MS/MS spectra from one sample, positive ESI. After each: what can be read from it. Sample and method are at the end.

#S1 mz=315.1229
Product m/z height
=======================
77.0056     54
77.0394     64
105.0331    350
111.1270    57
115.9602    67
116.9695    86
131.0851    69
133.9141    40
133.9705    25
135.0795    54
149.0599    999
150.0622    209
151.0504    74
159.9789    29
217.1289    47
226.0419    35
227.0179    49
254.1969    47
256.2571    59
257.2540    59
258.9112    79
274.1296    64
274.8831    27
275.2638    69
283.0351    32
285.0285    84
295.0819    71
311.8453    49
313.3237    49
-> [M+H]+ of C18H18O5; probably Diethylene glycol dibenzoate, O=C(OCCOCCOC(=O)c1ccccc1)c1ccccc1 or a near isomer. Estimated probability 0.74. RT = 459 s.
Ranked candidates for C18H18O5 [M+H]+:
  Diethylene glycol dibenzoate, O=C(OCCOCCOC(=O)c1ccccc1)c1ccccc1 45%
  something else 55%
Annotated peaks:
  149.0599 C9H9O2+
  135.0795 C9H11O+
  131.0851 C10H11+
  105.0331 C7H5O+
  77.0394 C6H5+

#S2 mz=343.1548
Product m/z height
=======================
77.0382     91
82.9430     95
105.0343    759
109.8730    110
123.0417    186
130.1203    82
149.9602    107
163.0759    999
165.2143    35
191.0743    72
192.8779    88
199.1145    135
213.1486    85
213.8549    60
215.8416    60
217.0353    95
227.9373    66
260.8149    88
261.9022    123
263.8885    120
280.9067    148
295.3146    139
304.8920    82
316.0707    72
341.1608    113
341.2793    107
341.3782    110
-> Tentatively Di(propylene glycol) dibenzoate, CC(COCC(C)OC(=O)c1ccccc1)OC(=O)c1ccccc1 or a related isomer (C20H22O5, [M+H]+). Estimated probability 0.58. RT = 459 s.
Ranked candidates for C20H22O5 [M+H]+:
  Di(propylene glycol) dibenzoate, CC(COCC(C)OC(=O)c1ccccc1)OC(=O)c1ccccc1 45%
  3-(2-benzoyloxypropoxy)propyl benzoate, CC(COCCCOC(=O)c1ccccc1)OC(=O)c1ccccc1 9%
  2-(2-benzoyloxypropoxy)propyl benzoate, CC(COC(=O)c1ccccc1)OCC(C)OC(=O)c1ccccc1 7%
  something else 39%
Annotated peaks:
  163.0759 C10H11O2+
  105.0343 C7H5O+
  77.0382 C6H5+

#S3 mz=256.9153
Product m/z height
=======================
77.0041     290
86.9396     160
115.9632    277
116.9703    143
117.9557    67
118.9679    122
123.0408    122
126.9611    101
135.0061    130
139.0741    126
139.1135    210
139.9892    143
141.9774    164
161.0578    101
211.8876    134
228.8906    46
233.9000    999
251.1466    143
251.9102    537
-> Reads as inorganic or metal-containing ion. Estimated probability 0.65. RT = 461 s

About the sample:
Organism: Homo sapiens
Acquired on: maXis
Recent antibiotic use: <1 month
Material: stool
Extract: ethanol extraction
Title: CMI - UVA Fecal Metabolomics 10.11.2018
